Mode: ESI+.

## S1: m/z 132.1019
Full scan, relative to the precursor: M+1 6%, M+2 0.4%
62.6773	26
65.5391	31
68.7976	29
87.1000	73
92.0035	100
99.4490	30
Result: Ion formula C6H14NO2+; adduct and structure open. A better scan would help confirm this. Much of the strong signal is not assigned to this ion. Eluted at 30.8 min. Energy setting: 53.

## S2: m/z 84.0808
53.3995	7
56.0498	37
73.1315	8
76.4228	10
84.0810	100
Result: Ion formula C5H10N+; adduct and structure open. A better scan would help confirm this. The spectrum may be mixed. Eluted at 30.9 min. Energy setting: 53.
Possible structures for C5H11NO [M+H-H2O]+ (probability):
18% Isovaleramide, CC(C)CC(N)=O
4% N-Butylformamide, CCCCNC=O
78% none of these
Assigned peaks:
84.0810: precursor
56.0498: C3H6N+ loss of C2H4

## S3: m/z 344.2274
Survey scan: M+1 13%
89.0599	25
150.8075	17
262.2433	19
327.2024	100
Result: Best ion formula, uncertain: C14H34NO8+. Eluted at 30.9 min. Energy setting: 53.
Possible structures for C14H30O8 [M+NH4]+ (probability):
34% heptaethylene glycol, OCCOCCOCCOCCOCCOCCOCCO
66% none of these
Assigned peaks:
327.2024: C14H31O8+ loss of NH3
89.0599: C4H9O2+

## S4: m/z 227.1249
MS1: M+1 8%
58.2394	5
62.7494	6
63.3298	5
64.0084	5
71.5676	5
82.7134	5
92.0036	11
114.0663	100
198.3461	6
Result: Ion formula C8H15N6O2+; adduct and structure open. A better scan would help confirm this. Eluted at 31.0 min. Energy setting: 53.
Assigned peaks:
114.0663: C4H8N3O+

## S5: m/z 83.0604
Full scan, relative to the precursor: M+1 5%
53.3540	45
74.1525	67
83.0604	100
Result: Ion formula C4H7N2+; adduct and structure open. A better scan would help confirm this. Much of the strong signal is not assigned to this ion. Eluted at 30.9 min. Energy setting: 53.

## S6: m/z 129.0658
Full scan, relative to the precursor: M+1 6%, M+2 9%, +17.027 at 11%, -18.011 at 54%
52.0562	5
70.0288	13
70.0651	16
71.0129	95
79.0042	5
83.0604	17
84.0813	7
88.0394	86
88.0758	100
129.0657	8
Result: Ion formula C5H9N2O2+; adduct and structure open. Eluted at 31.0 min. Energy setting: 53.
Assigned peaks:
129.0657: precursor
88.0394: C3H6NO2+ loss of C2H3N
83.0604: C4H7N2+ loss of CH2O2
71.0129: C3H3O2+ loss of C2H6N2
70.0651: C4H8N+ loss of CHNO2
70.0288: C3H4NO+ loss of C2H5NO

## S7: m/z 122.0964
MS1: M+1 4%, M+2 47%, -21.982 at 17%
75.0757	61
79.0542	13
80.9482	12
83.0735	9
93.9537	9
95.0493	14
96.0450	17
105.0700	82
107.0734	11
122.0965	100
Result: [M+H]+ of C8H11N; best candidate, uncertain: Phenethylamine, NCCc1ccccc1. Eluted at 31.0 min. Energy setting: 53.

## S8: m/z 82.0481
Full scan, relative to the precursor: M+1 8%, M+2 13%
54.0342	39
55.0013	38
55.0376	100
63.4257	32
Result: Ion formula C4H5N2+; adduct and structure open. What was isolated is the M+1 isotope of that ion. Eluted at 31.0 min. Energy setting: 53.

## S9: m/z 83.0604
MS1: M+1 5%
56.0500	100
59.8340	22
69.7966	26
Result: [M+H]+ of C4H6N2; best candidate, uncertain: Fomepizole, Cc1cn[nH]c1. A better scan would help confirm this. Eluted at 31.0 min. Energy setting: 53.
Possible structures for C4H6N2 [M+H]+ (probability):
60% Fomepizole, Cc1cn[nH]c1
8% 4-methylimidazole, Cc1cnc[nH]1
32% none of these
Assigned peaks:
56.0500: C3H6N+ loss of HCN

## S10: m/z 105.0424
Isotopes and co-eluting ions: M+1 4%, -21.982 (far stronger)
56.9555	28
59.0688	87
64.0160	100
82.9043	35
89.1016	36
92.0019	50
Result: Ion formula C4H6N2Na+; adduct and structure open. This ion alone may not settle the call. Much of the strong signal is not assigned to this ion. Eluted at 30.9 min. Energy setting: 53.

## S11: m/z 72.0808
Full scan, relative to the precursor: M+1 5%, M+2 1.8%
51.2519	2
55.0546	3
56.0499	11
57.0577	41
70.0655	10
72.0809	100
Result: Ion formula C4H10N+; adduct and structure open. Eluted at 30.8 min. Energy setting: 53.
Assigned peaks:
72.0809: precursor
56.0499: C3H6N+ loss of CH4
55.0546: C4H7+ loss of NH3

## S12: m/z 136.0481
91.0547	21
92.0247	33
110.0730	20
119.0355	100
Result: Ion formula C4H7N3NaO+; adduct and structure open. This ion alone may not settle the call. The spectrum may be mixed. Eluted at 31.0 min. Energy setting: 53.

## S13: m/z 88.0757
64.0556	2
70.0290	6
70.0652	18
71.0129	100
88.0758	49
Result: Ion formula C4H10NO+; adduct and structure open. A better scan would help confirm this. Much of the strong signal is not assigned to this ion. The spectrum may be mixed. Eluted at 31.0 min. Energy setting: 53.

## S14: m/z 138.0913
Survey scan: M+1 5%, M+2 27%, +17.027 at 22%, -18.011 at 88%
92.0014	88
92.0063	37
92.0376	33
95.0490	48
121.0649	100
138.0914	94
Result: Ion formula C8H12NO+; adduct and structure open. Eluted at 30.8 min. Energy setting: 53.

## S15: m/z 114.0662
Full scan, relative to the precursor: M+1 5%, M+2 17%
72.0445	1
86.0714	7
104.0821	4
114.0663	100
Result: [M+H]+ of C4H7N3O, probably Creatinine, CN1CC(=O)NC1=N. Eluted at 30.9 min. Energy setting: 53.
Possible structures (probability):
71% Creatinine, CN1CC(=O)NC1=N as [M+H]+
5% Creatine, CN(CC(=O)O)C(=N)N as [M+H-H2O]+
24% none of these
Assigned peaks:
114.0663: precursor
86.0714: C3H8N3+ loss of CO
72.0445: C3H6NO+ loss of CH2N2

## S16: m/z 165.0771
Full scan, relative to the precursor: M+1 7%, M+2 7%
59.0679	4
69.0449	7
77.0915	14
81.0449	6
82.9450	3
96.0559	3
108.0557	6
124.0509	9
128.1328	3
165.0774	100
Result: Best ion formula, uncertain: C7H9N4O+. Class: Imidazopyrimidines. Eluted at 30.9 min. Energy setting: 53.
Assigned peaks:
165.0774: precursor
124.0509: C5H6N3O+ loss of C2H3N
108.0557: C5H6N3+ loss of C2H3NO
96.0559: C4H6N3+ loss of C3H3NO
81.0449: C4H5N2+ loss of C3H4N2O
69.0449: C3H5N2+ loss of C4H4N2O

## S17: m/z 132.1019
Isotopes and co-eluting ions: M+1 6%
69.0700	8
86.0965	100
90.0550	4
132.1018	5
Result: Tentatively Leucine, CC(C)CC(N)C(=O)O or a related isomer (C6H13NO2, [M+H]+). Eluted at 31.0 min. Energy setting: 53.
Possible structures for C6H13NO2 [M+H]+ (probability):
39% Leucine, CC(C)CC(N)C(=O)O
10% Isoleucine, CCC(C)C(N)C(=O)O
51% none of these
Assigned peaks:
132.1018: precursor
86.0965: C5H12N+ loss of CH2O2
69.0700: C5H9+ loss of CH5NO2

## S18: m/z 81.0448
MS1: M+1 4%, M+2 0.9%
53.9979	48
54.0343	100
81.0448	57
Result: Ion C4H5N2+, likely [M+H]+ of C4H4N2; structure open. Eluted at 30.9 min. Energy setting: 53.
Possible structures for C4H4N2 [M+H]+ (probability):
20% Pyrimidine, c1cncnc1
16% Pyrazine, c1cnccn1
8% Pyridazine, c1ccnnc1
56% none of these
Assigned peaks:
81.0448: precursor
54.0343: C3H4N+ loss of HCN

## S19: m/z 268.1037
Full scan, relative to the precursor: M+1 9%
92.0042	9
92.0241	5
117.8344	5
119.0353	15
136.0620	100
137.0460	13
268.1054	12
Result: [M+H]+ of C10H13N5O4, probably Adenosine, Nc1ncnc2c1ncn2C1OC(CO)C(O)C1O. Class: Purine nucleosides. Eluted at 31.0 min. Energy setting: 53.
Possible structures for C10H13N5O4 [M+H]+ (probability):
84% Adenosine, Nc1ncnc2c1ncn2C1OC(CO)C(O)C1O
16% none of these
Assigned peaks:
268.1054: precursor
137.0460: C5H5N4O+
136.0620: C5H6N5+ protonated adenine
119.0353: C5H3N4+
92.0241: C4H2N3+

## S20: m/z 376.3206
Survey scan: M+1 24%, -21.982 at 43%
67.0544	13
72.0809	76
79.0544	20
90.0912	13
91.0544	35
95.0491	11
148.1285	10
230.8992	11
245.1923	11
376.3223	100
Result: Tentatively CCCCCC=CCC=CCC=CCC=CCCCC(=O)OCCN(C)C or a related isomer (C24H41NO2, [M+H]+). Class: Fatty Acyls. Eluted at 31.1 min. Energy setting: 53.
Possible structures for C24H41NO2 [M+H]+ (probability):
45% CCCCCC=CCC=CCC=CCC=CCCCC(=O)OCCN(C)C
14% CCCCCCC#CC1CCCC1CC=CCCCC(=O)OCCN(C)C
7% N-(4-hydroxybutyl)icosa-5,8,11,14-tetraenamide, CCCCCC=CCC=CCC=CCC=CCCCC(=O)NCCCCO
34% none of these
Assigned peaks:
376.3223: precursor
95.0491: C6H7O+
91.0544: C7H7+
90.0912: C4H12NO+
79.0544: C6H7+
72.0809: C4H10N+
67.0544: C5H7+

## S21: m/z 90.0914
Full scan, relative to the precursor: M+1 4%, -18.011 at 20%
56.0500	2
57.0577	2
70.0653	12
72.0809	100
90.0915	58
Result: [M+H]+ of C4H11NO, probably Dimethylethanolamine, CN(C)CCO. Class: Organonitrogen compounds. Eluted at 31.0 min. Energy setting: 53.
Possible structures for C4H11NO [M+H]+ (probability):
77% Dimethylethanolamine, CN(C)CCO
23% none of these
Assigned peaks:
90.0915: precursor
72.0809: C4H10N+ loss of H2O

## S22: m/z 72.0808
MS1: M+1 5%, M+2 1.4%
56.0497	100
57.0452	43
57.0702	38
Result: Ion formula C4H10N+; adduct and structure open. Possibly formed in the source. Eluted at 30.9 min. Energy setting: 53.
Assigned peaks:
56.0497: C3H6N+ loss of CH4

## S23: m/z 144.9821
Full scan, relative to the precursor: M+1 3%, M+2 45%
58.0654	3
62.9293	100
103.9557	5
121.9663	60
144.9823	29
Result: Reads as inorganic or metal-containing ion. Eluted at 30.8 min. Energy setting: 53.

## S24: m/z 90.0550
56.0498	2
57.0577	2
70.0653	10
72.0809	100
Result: Ion formula C3H8NO2+; adduct and structure open. Much of the strong signal is not assigned to this ion. The spectrum may be mixed. Eluted at 30.8 min. Energy setting: 53.

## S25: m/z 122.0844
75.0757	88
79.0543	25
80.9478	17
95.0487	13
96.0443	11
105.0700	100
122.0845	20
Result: By mass alone: 79.0543 C6H7+. The spectrum may be mixed. Eluted at 31.0 min. Energy setting: 53.

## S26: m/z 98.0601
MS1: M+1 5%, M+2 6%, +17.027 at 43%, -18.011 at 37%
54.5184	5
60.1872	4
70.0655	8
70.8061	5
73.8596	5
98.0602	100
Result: Ion formula C5H8NO+; adduct and structure open. A better scan would help confirm this. Eluted at 30.9 min. Energy setting: 53.

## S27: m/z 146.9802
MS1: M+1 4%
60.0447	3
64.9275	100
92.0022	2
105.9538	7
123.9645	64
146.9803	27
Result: Reads as inorganic or metal-containing ion. Eluted at 31.1 min. Energy setting: 53.

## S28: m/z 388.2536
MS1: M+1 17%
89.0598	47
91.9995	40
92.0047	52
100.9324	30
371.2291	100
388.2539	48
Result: Best ion formula, uncertain: C16H38NO9+. A better scan would help confirm this. Eluted at 30.8 min. Energy setting: 53.

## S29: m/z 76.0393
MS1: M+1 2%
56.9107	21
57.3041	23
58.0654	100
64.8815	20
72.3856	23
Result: Ion formula C2H6NO2+; adduct and structure open. A better scan would help confirm this. Much of the strong signal is not assigned to this ion. Eluted at 30.9 min. Energy setting: 53.

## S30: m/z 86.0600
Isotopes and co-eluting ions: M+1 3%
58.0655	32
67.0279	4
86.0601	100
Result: Ion C4H8NO+, likely [M+H]+ of C4H7NO; structure open. A better scan would help confirm this. Eluted at 31.0 min. Energy setting: 53.
Assigned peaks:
86.0601: precursor
58.0655: C3H8N+ loss of CO

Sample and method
Instrument: Thermo Q Exactive Orbitrap
Sample: run type: pooled QC; sample source: Quality Control; treatment group: Quality Control; material: Duodenum; chromatography: HILIC; Merck SeQuant ZIC-HILIC (150 x 2.1 mm, 5 µm)
Dataset: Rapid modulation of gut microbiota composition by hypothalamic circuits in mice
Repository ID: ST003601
